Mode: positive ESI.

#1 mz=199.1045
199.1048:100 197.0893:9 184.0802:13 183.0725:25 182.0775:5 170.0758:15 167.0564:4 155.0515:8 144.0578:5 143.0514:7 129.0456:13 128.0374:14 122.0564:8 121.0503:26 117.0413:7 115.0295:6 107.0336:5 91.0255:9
Losses from the precursor: NH3 to 182.0775. Eluted at 236 s.

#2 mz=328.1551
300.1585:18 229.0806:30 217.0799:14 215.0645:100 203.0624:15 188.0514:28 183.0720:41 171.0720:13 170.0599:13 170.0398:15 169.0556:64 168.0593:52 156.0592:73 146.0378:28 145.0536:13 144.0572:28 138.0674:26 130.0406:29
Best ion formula, uncertain: C19H22NO4+. Much of the strong signal is not assigned to this ion. Eluted at 191 s.

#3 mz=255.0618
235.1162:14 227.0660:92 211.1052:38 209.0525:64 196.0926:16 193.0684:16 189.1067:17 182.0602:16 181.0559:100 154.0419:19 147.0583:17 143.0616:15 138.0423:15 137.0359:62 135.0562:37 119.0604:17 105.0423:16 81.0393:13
Losses from the precursor: CO to 227.0660. By mass alone: 119.0604 C7H7N2+. Eluted at 228 s.

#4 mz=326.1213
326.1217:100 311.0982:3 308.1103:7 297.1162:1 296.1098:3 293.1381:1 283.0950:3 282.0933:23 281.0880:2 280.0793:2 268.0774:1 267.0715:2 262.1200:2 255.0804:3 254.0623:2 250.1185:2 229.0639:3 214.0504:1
Likely metal adduct ion. (p = 0.64). Eluted at 229 s.

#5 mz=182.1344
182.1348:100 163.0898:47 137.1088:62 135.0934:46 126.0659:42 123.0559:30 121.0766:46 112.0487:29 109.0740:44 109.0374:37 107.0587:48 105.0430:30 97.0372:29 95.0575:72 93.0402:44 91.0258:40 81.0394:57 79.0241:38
Unknown. Eluted at 232 s.

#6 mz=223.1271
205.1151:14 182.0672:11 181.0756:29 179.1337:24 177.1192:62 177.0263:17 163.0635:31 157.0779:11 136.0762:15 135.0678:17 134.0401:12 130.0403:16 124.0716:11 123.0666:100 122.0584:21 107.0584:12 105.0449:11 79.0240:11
Losses from the precursor: H2O to 205.1151. By mass alone: 105.0449 C6H5N2+. Eluted at 217 s.

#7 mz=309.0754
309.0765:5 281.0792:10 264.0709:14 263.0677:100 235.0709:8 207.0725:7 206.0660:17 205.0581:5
Best ion formula, uncertain: C18H13O5+. This scan alone may not settle the call. Eluted at 206 s.

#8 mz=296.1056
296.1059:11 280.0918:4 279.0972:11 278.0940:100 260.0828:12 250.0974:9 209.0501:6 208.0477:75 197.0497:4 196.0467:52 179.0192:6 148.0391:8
Best ion formula, uncertain: C15H19ClNO3+. Much of the strong signal is not assigned to this ion. Eluted at 200 s.

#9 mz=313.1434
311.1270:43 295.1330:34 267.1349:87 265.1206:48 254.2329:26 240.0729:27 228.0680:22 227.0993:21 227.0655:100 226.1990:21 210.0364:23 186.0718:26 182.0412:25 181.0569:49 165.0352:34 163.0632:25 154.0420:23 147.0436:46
Best ion formula, uncertain: C19H21O4+. Much of the strong signal is not assigned to this ion. Eluted at 212 s.

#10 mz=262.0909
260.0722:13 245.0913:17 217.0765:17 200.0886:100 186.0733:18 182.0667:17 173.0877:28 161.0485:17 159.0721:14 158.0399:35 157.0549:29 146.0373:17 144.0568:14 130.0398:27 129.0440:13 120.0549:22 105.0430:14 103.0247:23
By mass alone: 129.0440 C8H5N2+, 120.0549 C6H6N3+. Eluted at 198 s.

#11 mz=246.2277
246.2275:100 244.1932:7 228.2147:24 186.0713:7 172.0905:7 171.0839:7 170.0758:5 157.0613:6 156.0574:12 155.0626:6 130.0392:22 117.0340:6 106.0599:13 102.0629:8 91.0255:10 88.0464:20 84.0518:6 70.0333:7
Not annotated. Eluted at 226 s.

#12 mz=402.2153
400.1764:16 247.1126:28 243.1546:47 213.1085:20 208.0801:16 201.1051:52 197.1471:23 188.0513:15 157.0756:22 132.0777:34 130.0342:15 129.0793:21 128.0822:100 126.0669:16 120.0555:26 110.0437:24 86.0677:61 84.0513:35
By mass alone: 157.0756 C10H9N2+, 120.0555 C6H6N3+. Eluted at 192 s.

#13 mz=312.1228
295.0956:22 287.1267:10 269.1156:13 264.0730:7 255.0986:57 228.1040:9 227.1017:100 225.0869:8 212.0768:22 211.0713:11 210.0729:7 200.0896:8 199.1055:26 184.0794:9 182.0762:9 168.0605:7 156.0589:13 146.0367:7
Losses from the precursor: NH3 to 295.0956, HNCO to 269.1156. Eluted at 205 s.

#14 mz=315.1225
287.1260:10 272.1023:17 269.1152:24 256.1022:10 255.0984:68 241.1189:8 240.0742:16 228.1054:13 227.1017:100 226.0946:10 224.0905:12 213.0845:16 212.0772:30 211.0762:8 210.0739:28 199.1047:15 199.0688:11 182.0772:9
Best ion formula, uncertain: C18H19O5+. This scan alone may not settle the call. Much of the strong signal is not assigned to this ion. Eluted at 220 s.

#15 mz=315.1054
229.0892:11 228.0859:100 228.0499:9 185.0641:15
Not annotated. Eluted at 236 s.

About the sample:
Sample origin: Amycolatopsis sp. AA4
Acquired on: impact HD
Study design: Amycolatopsis sp. AA4 was grown on ISP2 agar and extracted to profile its metabolites by LC-MS/MS. Culture extracts are run alongside uninoculated medium controls, analysis blanks and pooled QC samples.
Sample metadata: time: 4 days; method: C18 reversed phase, positive ESI, Q-TOF (impact HD); medium: ISP2 agar; genome: CP024894; extract: 50% methanol in water; strain: AA4
Project: Amycolatopsis sp AA4 - small dataset
MassIVE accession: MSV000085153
